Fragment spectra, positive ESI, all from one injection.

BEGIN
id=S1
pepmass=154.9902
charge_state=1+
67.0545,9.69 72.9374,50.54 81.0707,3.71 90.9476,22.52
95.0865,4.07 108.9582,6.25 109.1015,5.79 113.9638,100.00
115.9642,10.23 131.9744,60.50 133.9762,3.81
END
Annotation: Reads as inorganic or metal-containing ion. Retention 308 s.

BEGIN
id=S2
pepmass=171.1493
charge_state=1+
55.0547,8.11 [C4H7+] 69.0706,3.43 [C5H9+] 72.0447,50.88 [C3H6NO+ loss of C6H13N] 83.0857,13.64 [C6H11+ loss of C3H8N2O]
86.0975,7.23 [C5H12N+ loss of C4H7NO] 89.0710,85.69 [C3H9N2O+ loss of C6H10] 109.1023,3.65 [C8H13+ loss of CH6N2O] 122.0195,11.98
130.9684,3.96 132.0053,4.59 145.1026,3.33 148.9775,8.00
150.0143,25.63 171.1493,100.00 [precursor]
END
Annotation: [M+H]+ of C9H18N2O; best candidate, uncertain: 3-Cyclohexyl-1,1-dimethylurea, CN(C)C(=O)NC1CCCCC1. Retention 293 s.
Structure candidates for C9H18N2O [M+H]+, most likely first: 3-Cyclohexyl-1,1-dimethylurea, CN(C)C(=O)NC1CCCCC1 0.62; something else 0.38

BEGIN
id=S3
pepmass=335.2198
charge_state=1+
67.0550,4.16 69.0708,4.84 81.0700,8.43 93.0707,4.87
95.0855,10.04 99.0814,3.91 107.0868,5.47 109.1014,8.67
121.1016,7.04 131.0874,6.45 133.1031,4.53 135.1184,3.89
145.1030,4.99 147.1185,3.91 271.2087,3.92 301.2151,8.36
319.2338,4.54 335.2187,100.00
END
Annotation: Low-mass fragments fit 121.1016 C9H13+, 109.1014 C8H13+, 99.0814 C6H11O+, 95.0855 C7H11+, 93.0707 C7H9+, 81.0700 C6H9+, 69.0708 C5H9+, 67.0550 C5H7+. Formula candidates: C20H31O4+, score 0.27. Retention 299 s.

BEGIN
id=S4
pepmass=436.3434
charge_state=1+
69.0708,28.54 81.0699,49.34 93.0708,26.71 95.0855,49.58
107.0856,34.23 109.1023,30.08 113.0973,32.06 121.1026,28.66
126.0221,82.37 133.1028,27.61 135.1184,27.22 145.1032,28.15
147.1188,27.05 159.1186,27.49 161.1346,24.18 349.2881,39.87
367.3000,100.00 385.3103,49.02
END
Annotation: Ion formula probably C26H46NO4+. Retention 303 s.

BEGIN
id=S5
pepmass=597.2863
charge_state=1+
57.0339,7.60 [C3H5O+] 87.0441,18.12 [C4H7O2+] 104.1071,9.06 [C5H14NO+] 126.0221,34.45 [C2H8NO3S+]
135.1171,5.81 [C10H15+] 149.1326,6.78 [C11H17+] 161.1326,8.28 [C12H17+] 175.1483,7.79 [C13H19+]
184.0735,15.27 [C9H12O4+•] 201.1638,14.50 [C15H21+] 208.0639,11.33 [C7H14NO4S+] 215.1798,11.02 [C16H23+]
321.2580,6.65 339.2686,12.68 [C24H35O+] 464.2834,100.00 465.2864,32.20
466.2828,9.44 482.2931,9.27
END
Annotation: [M+NH4]+ of C26H45NO9S2; best candidate, uncertain: Taurochenodeoxycholic acid 3-sulfate, CC(CCC(=O)NCCS(=O)(=O)O)C1CCC2C3C(O)CC4CC(OS(=O)(=O)O)CCC4(C)C3CCC12C. Class: Steroids and steroid derivatives. Retention 315 s.
Structure candidates for C26H45NO9S2 [M+NH4]+, most likely first: Taurochenodeoxycholic acid 3-sulfate, CC(CCC(=O)NCCS(=O)(=O)O)C1CCC2C3C(O)CC4CC(OS(=O)(=O)O)CCC4(C)C3CCC12C 0.51; Taurochenodeoxycholic acid 7-sulfate, CC(CCC(=O)NCCS(=O)(=O)O)C1CCC2C3C(OS(=O)(=O)O)CC4CC(O)CCC4(C)C3CCC12C 0.15; taurodeoxycholic acid 3-sulfate, CC(CCC(=O)NCCS(=O)(=O)O)C1CCC2C3CCC4CC(OS(=O)(=O)O)CCC4(C)C3CC(O)C12C 0.06; something else 0.28

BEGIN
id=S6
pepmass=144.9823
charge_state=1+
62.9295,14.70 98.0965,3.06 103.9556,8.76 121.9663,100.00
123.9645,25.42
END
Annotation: Reads as inorganic or metal-containing ion. Retention 294 s.

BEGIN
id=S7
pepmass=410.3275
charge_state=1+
81.0700,10.06 [C6H9+] 95.0855,8.99 [C7H11+] 107.0856,6.46 [C8H11+] 109.1012,6.94 [C8H13+]
121.1014,7.86 [C9H13+] 133.1015,6.27 [C10H13+] 135.1171,14.28 [C10H15+] 147.1170,10.47 [C11H15+]
149.1326,10.53 [C11H17+] 161.1324,14.42 [C12H17+] 175.1482,9.70 [C13H19+] 189.1641,6.06 [C14H21+]
215.1797,8.02 [C16H23+] 221.1536,6.59 [C14H21O2+] 275.1996,6.70 339.2681,7.32 [C24H35O+ loss of H9NO3]
357.2788,100.00 [C24H37O2+ loss of 2 H2O + NH3] 358.2821,29.64
END
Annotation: Likely Deoxycholic acid, CC(CCC(=O)O)C1CCC2C3CCC4CC(O)CCC4(C)C3CC(O)C12C or a close isomer (C24H40O4, [M+NH4]+). Retention 298 s.
Structure candidates for C24H40O4 [M+NH4]+, most likely first: Deoxycholic acid, CC(CCC(=O)O)C1CCC2C3CCC4CC(O)CCC4(C)C3CC(O)C12C 0.41; Hyodeoxycholic acid, CC(CCC(=O)O)C1CCC2C3CC(O)C4CC(O)CCC4(C)C3CCC12C 0.08; ChenoDeoxyCholic acid, CC(CCC(=O)O)C1CCC2C3C(O)CC4CC(O)CCC4(C)C3CCC12C 0.08; CC(CCC(=O)O)C1CCC2C3CCC4CC(O)CCC4(C)C3C(O)CC12C 0.04; 11beta,12beta-Dihydroxy-5beta-cholan-24-oic Acid, CC(CCC(=O)O)C1CCC2C3CCC4CCCCC4(C)C3C(O)C(O)C12C 0.04; something else 0.35

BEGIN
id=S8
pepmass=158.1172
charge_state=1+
55.9349,5.86 56.0499,18.86 [C3H6N+] 69.0702,15.54 [C5H9+ loss of C3H7NO2] 70.0659,5.50 [C4H8N+ loss of C4H8O2]
72.0810,7.56 [C4H10N+ loss of C4H6O2] 86.0965,36.99 [C5H12N+ loss of C3H4O2] 102.0549,20.43 [C4H8NO2+ loss of C4H8] 112.0769,4.73 [C6H10NO+ loss of C2H6O]
112.1121,100.00 [C7H14N+ loss of CH2O2] 113.1167,10.97 117.9609,6.57 128.9509,8.28
130.1227,8.07 [C7H16NO+ loss of CO] 131.9742,6.93 135.9470,3.90 146.9616,5.99
153.9576,4.07 158.1173,18.12 [precursor]
END
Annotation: Ion C8H16NO2+, likely [M+H]+ of C8H15NO2; structure open. Retention 311 s.
Structure candidates for C8H15NO2 [M+H]+, most likely first: 2-methyl-4-(2-methylpropyl)-1,3-oxazolidin-5-one, CC(C)CC1NC(C)OC1=O 0.09; 2-(ethenylamino)-4-methylpentanoic acid, C=CNC(CC(C)C)C(=O)O 0.05; something else 0.86

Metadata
Organism or sample type: Mus musculus
Mass spectrometer: Q-Exactive
Preparation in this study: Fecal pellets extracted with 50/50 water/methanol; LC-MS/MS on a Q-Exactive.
This injection: cage: 9; setting: In chamber; latitude and longitude as deposited: 32.84 N, 117.26 W; dose: 4 weeks; genotype: LDLR knockout; extract: 50/50 water/methanol; treatment: intermittent hypoxia (IHH); time: collection 3; medium: high-fat diet; material: feces
Dataset: Mouse Fecal Metabolites
Tags: Mouse, Fecal, Feces
